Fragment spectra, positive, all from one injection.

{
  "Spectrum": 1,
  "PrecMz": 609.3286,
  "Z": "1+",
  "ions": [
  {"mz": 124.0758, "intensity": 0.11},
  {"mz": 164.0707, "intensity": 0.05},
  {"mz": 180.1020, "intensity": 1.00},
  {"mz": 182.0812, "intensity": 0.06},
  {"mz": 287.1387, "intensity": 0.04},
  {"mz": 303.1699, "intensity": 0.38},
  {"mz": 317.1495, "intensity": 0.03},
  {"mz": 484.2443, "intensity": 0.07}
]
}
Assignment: C33H45N4O7+; most likely C33H44N4O7 as [M+H]+. No structure assigned. Class: Tetrapyrroles and derivatives. RT = 3.6 min.
Annotated peaks: m/z 124.0758 C7H10NO+; m/z 164.0707 C9H10NO2+; m/z 180.1020 C10H14NO2+; m/z 182.0812 C9H12NO3+; m/z 287.1387 C16H19N2O3+; m/z 303.1699 C17H23N2O3+; m/z 484.2443 C26H34N3O6+
Ranked candidates for C33H44N4O7 [M+H]+: CCC1=C(C)C(Cc2[nH]c(Cc3[nH]c(CC4NC(=O)C(C)=C4CCO)c(C)c3CCC(=O)O)c(CCC(=O)O)c2C)NC1=O: 0.30; CC=C1C(=O)NC(Cc2[nH]c(Cc3[nH]c(=CC4NC(=O)C(C)C4CC)c(=CO)c3CCC(=O)O)c(CCC(=O)O)c2C)C1C: 0.04; CCC1C(=O)NC(Cc2[nH]c(Cc3[nH]c(C=C4NC(=O)C(C)C4CC)c(C)c3CCC(=O)O)c(CCC(=O)O)c2C)C1=CO: 0.04; something else: 0.62

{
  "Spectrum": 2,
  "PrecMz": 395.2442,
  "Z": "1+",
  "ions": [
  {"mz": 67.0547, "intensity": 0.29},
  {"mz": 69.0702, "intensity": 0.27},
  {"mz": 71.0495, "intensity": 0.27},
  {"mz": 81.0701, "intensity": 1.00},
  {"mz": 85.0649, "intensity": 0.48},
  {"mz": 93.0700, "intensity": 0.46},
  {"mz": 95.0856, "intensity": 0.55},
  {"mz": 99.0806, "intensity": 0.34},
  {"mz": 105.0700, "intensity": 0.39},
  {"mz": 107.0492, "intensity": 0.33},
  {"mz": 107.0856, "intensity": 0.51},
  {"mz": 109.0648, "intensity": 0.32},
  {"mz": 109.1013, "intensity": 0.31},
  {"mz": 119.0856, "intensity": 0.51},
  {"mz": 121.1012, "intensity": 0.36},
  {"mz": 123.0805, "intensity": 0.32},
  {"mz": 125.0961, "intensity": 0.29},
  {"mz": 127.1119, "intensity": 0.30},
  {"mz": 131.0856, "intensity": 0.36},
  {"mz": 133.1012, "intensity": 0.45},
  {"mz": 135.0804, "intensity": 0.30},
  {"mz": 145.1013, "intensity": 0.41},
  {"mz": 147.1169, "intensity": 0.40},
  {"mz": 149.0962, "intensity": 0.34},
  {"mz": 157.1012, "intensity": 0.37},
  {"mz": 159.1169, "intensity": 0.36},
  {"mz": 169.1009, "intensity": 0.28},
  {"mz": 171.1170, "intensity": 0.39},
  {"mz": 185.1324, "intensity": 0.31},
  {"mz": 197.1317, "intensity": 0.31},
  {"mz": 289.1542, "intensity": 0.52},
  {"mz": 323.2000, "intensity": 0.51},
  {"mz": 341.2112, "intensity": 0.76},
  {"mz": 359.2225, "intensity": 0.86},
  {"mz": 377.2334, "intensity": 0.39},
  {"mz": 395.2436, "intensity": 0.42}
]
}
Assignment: Tentative composition C22H35O6+. A better scan would help confirm this. RT = 3.7 min.
Annotated peaks: m/z 67.0547 C5H7+; m/z 69.0702 C5H9+; m/z 71.0495 C4H7O+; m/z 81.0701 C6H9+; m/z 85.0649 C5H9O+; m/z 93.0700 C7H9+; m/z 95.0856 C7H11+; m/z 99.0806 C6H11O+; m/z 105.0700 C8H9+; m/z 107.0492 C7H7O+; m/z 107.0856 C8H11+; m/z 109.0648 C7H9O+; m/z 109.1013 C8H13+; m/z 119.0856 C9H11+; m/z 123.0805 C8H11O+; m/z 125.0961 C8H13O+; m/z 127.1119 C8H15O+; m/z 131.0856 C10H11+; m/z 135.0804 C9H11O+; m/z 145.1013 C11H13+; m/z 147.1169 C11H15+; m/z 149.0962 C10H13O+; m/z 157.1012 C12H13+; m/z 159.1169 C12H15+; m/z 169.1009 C13H13+; m/z 171.1170 C13H15+; m/z 185.1324 C14H17+; m/z 197.1317 C15H17+; m/z 323.2000 C22H27O2+ (H8O4 lost); m/z 341.2112 C22H29O3+ (3 H2O lost); m/z 359.2225 C22H31O4+ (2 H2O lost); m/z 377.2334 C22H33O5+ (H2O lost); m/z 395.2436 precursor

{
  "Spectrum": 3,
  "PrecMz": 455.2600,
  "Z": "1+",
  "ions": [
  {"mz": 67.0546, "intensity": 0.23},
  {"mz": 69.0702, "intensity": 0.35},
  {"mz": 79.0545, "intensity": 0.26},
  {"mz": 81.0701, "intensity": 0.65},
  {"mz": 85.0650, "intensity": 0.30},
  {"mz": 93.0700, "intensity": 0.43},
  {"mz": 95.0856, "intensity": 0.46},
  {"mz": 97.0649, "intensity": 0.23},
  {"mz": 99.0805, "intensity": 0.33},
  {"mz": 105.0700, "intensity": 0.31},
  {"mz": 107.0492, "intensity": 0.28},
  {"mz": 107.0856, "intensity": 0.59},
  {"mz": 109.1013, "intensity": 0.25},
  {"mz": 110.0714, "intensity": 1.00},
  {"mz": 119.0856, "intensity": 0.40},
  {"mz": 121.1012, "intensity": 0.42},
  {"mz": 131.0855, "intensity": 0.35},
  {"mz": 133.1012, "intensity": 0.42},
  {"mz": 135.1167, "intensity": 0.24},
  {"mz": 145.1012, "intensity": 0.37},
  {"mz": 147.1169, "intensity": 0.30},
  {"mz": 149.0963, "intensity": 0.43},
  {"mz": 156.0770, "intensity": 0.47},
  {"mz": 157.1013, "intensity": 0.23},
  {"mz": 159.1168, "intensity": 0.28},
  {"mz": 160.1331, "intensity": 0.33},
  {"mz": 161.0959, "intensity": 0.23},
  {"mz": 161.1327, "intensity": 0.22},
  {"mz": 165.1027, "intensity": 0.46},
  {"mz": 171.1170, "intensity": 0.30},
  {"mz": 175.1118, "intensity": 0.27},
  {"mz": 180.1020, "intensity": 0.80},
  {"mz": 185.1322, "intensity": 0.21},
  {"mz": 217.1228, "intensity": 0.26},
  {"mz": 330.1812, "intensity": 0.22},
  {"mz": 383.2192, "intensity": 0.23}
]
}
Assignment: Tentatively Undecanedioic acid, O=C(O)CCCCCCCCCC(=O)O (C11H20O4, [2M+Na]+). Another ion of the same compound would help confirm this. RT = 3.7 min.
Annotated peaks: m/z 67.0546 C5H7+; m/z 69.0702 C5H9+; m/z 79.0545 C6H7+; m/z 81.0701 C6H9+; m/z 85.0650 C5H9O+; m/z 93.0700 C7H9+; m/z 95.0856 C7H11+; m/z 97.0649 C6H9O+; m/z 99.0805 C6H11O+; m/z 105.0700 C8H9+; m/z 107.0492 C7H7O+; m/z 107.0856 C8H11+; m/z 109.1013 C8H13+; m/z 119.0856 C9H11+; m/z 131.0855 C10H11+; m/z 135.1167 C10H15+; m/z 145.1012 C11H13+; m/z 147.1169 C11H15+; m/z 149.0963 C10H13O+; m/z 157.1013 C12H13+; m/z 159.1168 C12H15+; m/z 161.0959 C11H13O+; m/z 161.1327 C12H17+; m/z 171.1170 C13H15+; m/z 175.1118 C12H15O+; m/z 185.1322 C14H17+; m/z 217.1228 C14H17O2+

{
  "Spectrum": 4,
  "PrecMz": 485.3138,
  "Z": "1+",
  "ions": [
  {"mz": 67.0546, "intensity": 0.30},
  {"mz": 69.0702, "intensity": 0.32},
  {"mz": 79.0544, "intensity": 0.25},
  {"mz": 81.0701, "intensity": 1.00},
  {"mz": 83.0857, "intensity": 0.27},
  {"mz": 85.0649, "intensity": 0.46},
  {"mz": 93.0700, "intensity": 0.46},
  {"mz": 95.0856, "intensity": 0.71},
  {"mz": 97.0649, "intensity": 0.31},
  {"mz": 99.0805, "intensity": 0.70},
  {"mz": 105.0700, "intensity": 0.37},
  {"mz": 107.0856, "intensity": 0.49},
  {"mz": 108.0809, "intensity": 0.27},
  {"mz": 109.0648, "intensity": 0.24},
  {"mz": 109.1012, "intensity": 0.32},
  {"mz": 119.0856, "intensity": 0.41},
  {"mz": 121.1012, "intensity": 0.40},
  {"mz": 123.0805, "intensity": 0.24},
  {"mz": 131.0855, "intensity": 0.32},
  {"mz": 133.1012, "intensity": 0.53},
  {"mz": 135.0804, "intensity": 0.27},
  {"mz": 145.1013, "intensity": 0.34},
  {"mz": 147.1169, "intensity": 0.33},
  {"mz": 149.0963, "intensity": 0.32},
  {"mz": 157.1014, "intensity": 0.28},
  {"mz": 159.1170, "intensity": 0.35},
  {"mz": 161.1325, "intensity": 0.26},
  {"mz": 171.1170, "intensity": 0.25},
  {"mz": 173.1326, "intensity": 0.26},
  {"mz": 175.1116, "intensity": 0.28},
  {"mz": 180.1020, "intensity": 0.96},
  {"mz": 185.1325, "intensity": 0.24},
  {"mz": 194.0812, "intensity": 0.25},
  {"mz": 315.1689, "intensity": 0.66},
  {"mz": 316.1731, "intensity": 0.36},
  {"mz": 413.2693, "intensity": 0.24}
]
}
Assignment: C26H45O8+; most likely C26H44O8 as [M+H]+. No structure assigned. RT = 3.7 min.
Annotated peaks: m/z 67.0546 C5H7+; m/z 69.0702 C5H9+; m/z 79.0544 C6H7+; m/z 81.0701 C6H9+; m/z 83.0857 C6H11+; m/z 85.0649 C5H9O+; m/z 93.0700 C7H9+; m/z 95.0856 C7H11+; m/z 97.0649 C6H9O+; m/z 99.0805 C6H11O+; m/z 105.0700 C8H9+; m/z 107.0856 C8H11+; m/z 109.0648 C7H9O+; m/z 109.1012 C8H13+; m/z 119.0856 C9H11+; m/z 123.0805 C8H11O+; m/z 131.0855 C10H11+; m/z 135.0804 C9H11O+; m/z 145.1013 C11H13+; m/z 147.1169 C11H15+; m/z 149.0963 C10H13O+; m/z 157.1014 C12H13+; m/z 159.1170 C12H15+; m/z 161.1325 C12H17+; m/z 171.1170 C13H15+; m/z 173.1326 C13H17+; m/z 175.1116 C12H15O+; m/z 185.1325 C14H17+; m/z 413.2693 C26H37O4+ (H8O4 lost)

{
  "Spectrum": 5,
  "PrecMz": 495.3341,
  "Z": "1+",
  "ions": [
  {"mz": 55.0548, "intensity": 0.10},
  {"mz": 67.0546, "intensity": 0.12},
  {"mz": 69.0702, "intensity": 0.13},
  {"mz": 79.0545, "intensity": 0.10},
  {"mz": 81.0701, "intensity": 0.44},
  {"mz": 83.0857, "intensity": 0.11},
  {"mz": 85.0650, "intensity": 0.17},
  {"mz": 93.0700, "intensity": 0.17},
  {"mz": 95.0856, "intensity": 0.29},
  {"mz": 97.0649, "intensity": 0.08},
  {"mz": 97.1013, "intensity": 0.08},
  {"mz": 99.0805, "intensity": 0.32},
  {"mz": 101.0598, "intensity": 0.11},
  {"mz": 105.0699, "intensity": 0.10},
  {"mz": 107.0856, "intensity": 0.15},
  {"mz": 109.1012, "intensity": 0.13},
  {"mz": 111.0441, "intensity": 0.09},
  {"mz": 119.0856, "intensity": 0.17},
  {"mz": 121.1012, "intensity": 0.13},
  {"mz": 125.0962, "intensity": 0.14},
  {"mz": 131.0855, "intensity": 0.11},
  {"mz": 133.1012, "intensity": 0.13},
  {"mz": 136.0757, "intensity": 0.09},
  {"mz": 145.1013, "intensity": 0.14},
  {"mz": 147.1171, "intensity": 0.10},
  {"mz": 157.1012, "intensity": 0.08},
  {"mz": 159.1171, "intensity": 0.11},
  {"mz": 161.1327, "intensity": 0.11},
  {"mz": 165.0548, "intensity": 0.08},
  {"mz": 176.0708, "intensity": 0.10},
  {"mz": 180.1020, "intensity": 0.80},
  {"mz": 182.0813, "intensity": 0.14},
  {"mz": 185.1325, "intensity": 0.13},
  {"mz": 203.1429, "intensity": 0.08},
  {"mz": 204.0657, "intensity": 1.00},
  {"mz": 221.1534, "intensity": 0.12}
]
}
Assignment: Composition C28H47O7+; not identified further. RT = 3.7 min.
Annotated peaks: m/z 55.0548 C4H7+; m/z 67.0546 C5H7+; m/z 69.0702 C5H9+; m/z 79.0545 C6H7+; m/z 81.0701 C6H9+; m/z 83.0857 C6H11+; m/z 85.0650 C5H9O+; m/z 93.0700 C7H9+; m/z 95.0856 C7H11+; m/z 97.0649 C6H9O+; m/z 97.1013 C7H13+; m/z 99.0805 C6H11O+; m/z 101.0598 C5H9O2+; m/z 105.0699 C8H9+; m/z 107.0856 C8H11+; m/z 109.1012 C8H13+; m/z 111.0441 C6H7O2+; m/z 119.0856 C9H11+; m/z 125.0962 C8H13O+; m/z 131.0855 C10H11+; m/z 145.1013 C11H13+; m/z 147.1171 C11H15+; m/z 157.1012 C12H13+; m/z 159.1171 C12H15+; m/z 161.1327 C12H17+; m/z 165.0548 C9H9O3+; m/z 185.1325 C14H17+; m/z 203.1429 C14H19O+; m/z 221.1534 C14H21O2+
Ranked candidates for C28H46O7 [M+H]+: Pladienolide A, CCC(O)C(C)C1OC1CC(C)C=CC=C(C)C1OC(=O)CC(O)CCC(C)(O)C(O)C=CC1C: 0.10; CCC(O)C(C)C1OC1CC(C)C=CC=CC1OC(=O)C(C)C(O)CCC(C)(O)C(O)C=CC1C: 0.07; CCC(O)C(C)C1OC1CC(C)(O)C=CC=C(C)C1OC(=O)CC(O)CCC(C)(O)CC=CC1C: 0.04; CCC(O)C(C)C1OC1CC(C)C=CC=C(C)C1OC(=O)CC(O)CCC(C)(O)CCC(=O)C1C: 0.03; something else: 0.76

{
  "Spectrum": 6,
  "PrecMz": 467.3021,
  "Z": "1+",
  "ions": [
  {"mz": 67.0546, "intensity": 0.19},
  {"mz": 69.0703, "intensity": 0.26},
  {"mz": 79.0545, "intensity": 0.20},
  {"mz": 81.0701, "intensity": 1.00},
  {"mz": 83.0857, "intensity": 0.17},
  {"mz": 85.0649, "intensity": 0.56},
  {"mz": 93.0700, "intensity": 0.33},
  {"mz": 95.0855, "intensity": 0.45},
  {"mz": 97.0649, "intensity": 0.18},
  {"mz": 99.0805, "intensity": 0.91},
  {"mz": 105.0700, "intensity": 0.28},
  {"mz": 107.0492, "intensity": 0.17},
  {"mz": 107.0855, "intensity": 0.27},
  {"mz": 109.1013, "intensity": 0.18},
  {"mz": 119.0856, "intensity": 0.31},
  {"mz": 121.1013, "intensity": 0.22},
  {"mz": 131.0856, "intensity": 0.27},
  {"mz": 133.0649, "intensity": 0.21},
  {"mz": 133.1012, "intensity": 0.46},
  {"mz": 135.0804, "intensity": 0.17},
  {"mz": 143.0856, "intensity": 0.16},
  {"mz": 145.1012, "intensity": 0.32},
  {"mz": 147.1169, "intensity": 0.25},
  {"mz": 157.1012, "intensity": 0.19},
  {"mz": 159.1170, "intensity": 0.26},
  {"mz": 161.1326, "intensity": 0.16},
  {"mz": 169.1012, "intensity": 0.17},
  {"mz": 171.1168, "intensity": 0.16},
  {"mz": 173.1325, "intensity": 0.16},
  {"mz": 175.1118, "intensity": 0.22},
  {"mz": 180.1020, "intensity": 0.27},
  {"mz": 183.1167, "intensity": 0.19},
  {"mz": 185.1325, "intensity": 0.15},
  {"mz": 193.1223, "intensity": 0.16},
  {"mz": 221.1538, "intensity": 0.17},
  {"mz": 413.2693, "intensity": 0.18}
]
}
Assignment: Tentative composition C26H43O7+. RT = 3.7 min.
Annotated peaks: m/z 67.0546 C5H7+; m/z 69.0703 C5H9+; m/z 79.0545 C6H7+; m/z 81.0701 C6H9+; m/z 83.0857 C6H11+; m/z 85.0649 C5H9O+; m/z 93.0700 C7H9+; m/z 95.0855 C7H11+; m/z 97.0649 C6H9O+; m/z 99.0805 C6H11O+; m/z 105.0700 C8H9+; m/z 107.0492 C7H7O+; m/z 107.0855 C8H11+; m/z 109.1013 C8H13+; m/z 119.0856 C9H11+; m/z 131.0856 C10H11+; m/z 133.0649 C9H9O+; m/z 135.0804 C9H11O+; m/z 143.0856 C11H11+; m/z 145.1012 C11H13+; m/z 147.1169 C11H15+; m/z 157.1012 C12H13+; m/z 159.1170 C12H15+; m/z 161.1326 C12H17+; m/z 169.1012 C13H13+; m/z 171.1168 C13H15+; m/z 173.1325 C13H17+; m/z 175.1118 C12H15O+; m/z 183.1167 C14H15+; m/z 185.1325 C14H17+; m/z 193.1223 C12H17O2+; m/z 221.1538 C14H21O2+; m/z 413.2693 C26H37O4+ (3 H2O lost)

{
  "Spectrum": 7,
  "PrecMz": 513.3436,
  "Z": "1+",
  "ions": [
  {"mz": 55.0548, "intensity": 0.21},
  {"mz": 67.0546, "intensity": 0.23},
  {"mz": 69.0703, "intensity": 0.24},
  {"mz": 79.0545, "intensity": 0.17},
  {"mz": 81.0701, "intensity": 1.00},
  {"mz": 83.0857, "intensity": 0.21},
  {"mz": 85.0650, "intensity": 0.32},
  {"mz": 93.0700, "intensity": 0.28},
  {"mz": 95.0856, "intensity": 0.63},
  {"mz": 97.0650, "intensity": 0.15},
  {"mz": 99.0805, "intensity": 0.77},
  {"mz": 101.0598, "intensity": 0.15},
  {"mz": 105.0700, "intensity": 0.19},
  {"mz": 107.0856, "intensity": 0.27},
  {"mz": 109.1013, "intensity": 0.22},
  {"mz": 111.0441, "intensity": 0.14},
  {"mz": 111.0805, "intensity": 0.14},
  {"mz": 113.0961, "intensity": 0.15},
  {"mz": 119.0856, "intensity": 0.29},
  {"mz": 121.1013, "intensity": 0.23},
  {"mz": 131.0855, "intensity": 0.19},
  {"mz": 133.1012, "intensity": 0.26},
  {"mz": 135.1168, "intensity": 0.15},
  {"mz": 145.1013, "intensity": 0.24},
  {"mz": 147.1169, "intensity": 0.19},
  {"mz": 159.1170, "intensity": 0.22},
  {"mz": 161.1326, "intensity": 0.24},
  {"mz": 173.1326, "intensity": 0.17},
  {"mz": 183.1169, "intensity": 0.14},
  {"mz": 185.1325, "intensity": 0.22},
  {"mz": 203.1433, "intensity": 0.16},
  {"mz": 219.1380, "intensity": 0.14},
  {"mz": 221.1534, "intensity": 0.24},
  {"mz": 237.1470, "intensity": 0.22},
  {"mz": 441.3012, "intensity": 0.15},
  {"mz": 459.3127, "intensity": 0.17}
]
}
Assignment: C28H49O8+; most likely C28H48O8 as [M+H]+. No structure assigned. RT = 3.8 min.
Annotated peaks: m/z 55.0548 C4H7+; m/z 67.0546 C5H7+; m/z 69.0703 C5H9+; m/z 79.0545 C6H7+; m/z 81.0701 C6H9+; m/z 83.0857 C6H11+; m/z 85.0650 C5H9O+; m/z 93.0700 C7H9+; m/z 95.0856 C7H11+; m/z 97.0650 C6H9O+; m/z 99.0805 C6H11O+; m/z 101.0598 C5H9O2+; m/z 105.0700 C8H9+; m/z 107.0856 C8H11+; m/z 109.1013 C8H13+; m/z 111.0441 C6H7O2+; m/z 111.0805 C7H11O+; m/z 113.0961 C7H13O+; m/z 119.0856 C9H11+; m/z 131.0855 C10H11+; m/z 135.1168 C10H15+; m/z 145.1013 C11H13+; m/z 147.1169 C11H15+; m/z 159.1170 C12H15+; m/z 161.1326 C12H17+; m/z 173.1326 C13H17+; m/z 183.1169 C14H15+; m/z 185.1325 C14H17+; m/z 203.1433 C14H19O+; m/z 219.1380 C14H19O2+; m/z 221.1534 C14H21O2+; m/z 441.3012 C28H41O4+ (H8O4 lost); m/z 459.3127 C28H43O5+ (3 H2O lost)

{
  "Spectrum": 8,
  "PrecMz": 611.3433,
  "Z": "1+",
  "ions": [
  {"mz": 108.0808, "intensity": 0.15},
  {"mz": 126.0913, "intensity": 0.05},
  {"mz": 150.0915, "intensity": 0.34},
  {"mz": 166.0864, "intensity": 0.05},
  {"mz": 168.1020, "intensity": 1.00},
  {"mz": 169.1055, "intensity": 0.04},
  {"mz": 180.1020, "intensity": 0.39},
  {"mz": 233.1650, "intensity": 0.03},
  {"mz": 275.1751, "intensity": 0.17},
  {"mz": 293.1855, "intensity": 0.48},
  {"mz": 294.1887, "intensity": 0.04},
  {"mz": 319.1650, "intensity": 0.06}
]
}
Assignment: Tentative composition C33H47N4O7+. Class: Tetrapyrroles and derivatives. RT = 3.8 min.
Annotated peaks: m/z 108.0808 C7H10N+; m/z 126.0913 C7H12NO+; m/z 150.0915 C9H12NO+; m/z 166.0864 C9H12NO2+; m/z 168.1020 C9H14NO2+; m/z 180.1020 C10H14NO2+; m/z 275.1751 C16H23N2O2+; m/z 293.1855 C16H25N2O3+; m/z 319.1650 C17H23N2O4+

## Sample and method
Mass spectrometer: Q Exactive
Method: C18 positive ESI, Q Exactive
Run type: blank
Data set: Amerindians UrbanizationGradient
